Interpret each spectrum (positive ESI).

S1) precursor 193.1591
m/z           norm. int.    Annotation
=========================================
58.0656       298
81.0700       472           C6H9+
89.0597       351
93.0699       395           C7H9+
95.0855       555           C7H11+ (C6H10O lost)
129.0203      343
130.0172      308
133.1014      530           C10H13+ (C3H8O lost)
135.0443      875
135.1171      962           C10H15+ (C3H6O lost)
141.9707      494
142.9784      478
149.0596      277
149.1326      281           C11H17+ (C2H4O lost)
154.1225      507
170.9730      999
175.1483      885           C13H19+ (H2O lost)
193.1589      718           precursor
Assignment: Ion formula probably C13H21O+. May be an in-source fragment. Retention 4.1 min.

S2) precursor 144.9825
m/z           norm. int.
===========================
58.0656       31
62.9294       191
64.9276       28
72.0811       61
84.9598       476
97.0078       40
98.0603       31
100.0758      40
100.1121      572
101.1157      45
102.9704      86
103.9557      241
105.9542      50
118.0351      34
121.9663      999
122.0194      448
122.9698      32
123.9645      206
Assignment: Likely inorganic or metal-containing ion. Retention 4.1 min.

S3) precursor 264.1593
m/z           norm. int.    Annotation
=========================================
93.0699       116           C7H9+
97.0648       90            C6H9O+
99.0441       96            C5H7O2+
101.0597      135           C5H9O2+
122.0714      896
123.0805      118           C8H11O+
125.0599      138           C7H9O2+
128.9535      165
134.0966      672           C9H12N+
135.1000      89
137.0964      135           C9H13O+
144.0480      324
146.0965      191           C10H12N+
154.1228      86            C9H16NO+
165.0911      589           C10H13O2+ (C5H9NO lost)
183.1019      981           C10H15O3+ (C5H7N lost)
246.1484      214           C15H20NO2+ (H2O lost)
264.1594      999           precursor
Assignment: Likely formula C15H21NO3 ([M+H]+, ion C15H22NO3+). Retention 4.2 min.

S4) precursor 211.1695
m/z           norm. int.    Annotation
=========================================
55.0547       372           C4H7+
67.0546       422           C5H7+
69.0701       389           C5H9+
81.0700       617           C6H9+
83.0856       407           C6H11+
93.0699       296           C7H9+
95.0855       999           C7H11+
97.0648       225           C6H9O+
97.1012       285           C7H13+
105.0336      544
107.0856      274           C8H11+
109.1014      526           C8H13+
119.0858      330
133.1015      353           C10H13+ (C3H10O2 lost)
147.1170      245           C11H15+ (C2H8O2 lost)
149.0599      936
149.1324      274           C11H17+ (C2H6O2 lost)
175.1483      534           C13H19+ (2 H2O lost)
Assignment: Likely formula C13H22O2 ([M+H]+, ion C13H23O2+). Retention 4.2 min.

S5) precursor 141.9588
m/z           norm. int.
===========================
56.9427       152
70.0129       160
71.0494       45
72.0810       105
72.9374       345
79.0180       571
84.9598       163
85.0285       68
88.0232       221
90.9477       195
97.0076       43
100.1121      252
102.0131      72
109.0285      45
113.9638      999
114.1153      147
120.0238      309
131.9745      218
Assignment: Likely iron adduct ion: FeC3H4NO2+. Retention 4.2 min.

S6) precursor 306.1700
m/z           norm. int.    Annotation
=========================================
86.0967       63            C5H12N+
90.9770       138
95.0860       49            C7H11+
99.0445       54            C5H7O2+
107.9672      50
113.0600      64            C6H9O2+
121.0289      142           C7H5O2+
125.0604      51            C7H9O2+
134.0971      57            C9H12N+
137.0969      56            C9H13O+
149.0967      150           C10H13O+
154.1230      55            C9H16NO+
203.1714      50
241.2894      55
261.1857      66
275.1514      51            C16H21NO3+•
290.2115      55
306.1698      999           precursor
Assignment: Ion formula probably C17H24NO4+. Retention 4.2 min.

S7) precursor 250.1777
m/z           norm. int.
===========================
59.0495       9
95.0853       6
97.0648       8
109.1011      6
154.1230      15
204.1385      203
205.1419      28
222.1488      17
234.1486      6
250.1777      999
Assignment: Ion formula C13H25NNaO2+; adduct and structure open. Another ion of the same compound would help confirm this. Retention 4.2 min.

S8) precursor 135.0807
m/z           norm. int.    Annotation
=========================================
50.9798       14
59.0494       15
71.0294       31
79.0544       58            C6H7+ (C3H4O lost)
91.0542       152           C7H7+ (C2H4O lost)
93.0699       24
105.0701      138           C8H9+ (CH2O lost)
107.0493      18
107.0856      999           C8H11+ (CO lost)
108.0889      95
109.0650      36
135.0807      87            precursor
Assignment: Likely formula C9H10O ([M+H]+, ion C9H11O+). Class: Benzene and substituted derivatives. Retention 4.2 min.
Possible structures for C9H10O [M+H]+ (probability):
  0.15 3,4-Dimethylbenzaldehyde, Cc1ccc(C=O)cc1C
  0.07 2,4-Dimethylbenzaldehyde, Cc1ccc(C=O)c(C)c1
  0.04 3,5-Dimethylbenzaldehyde, Cc1cc(C)cc(C=O)c1
  0.74 none of these

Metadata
Sample origin: Homo sapiens
Acquired on: Q Exactive
Preparation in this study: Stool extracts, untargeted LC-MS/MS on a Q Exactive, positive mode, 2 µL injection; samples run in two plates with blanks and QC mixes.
Method: positive mode, Q Exactive
Clinical group: schizophrenia
Material: stool
Study: Schizophrenia and aging study
MassIVE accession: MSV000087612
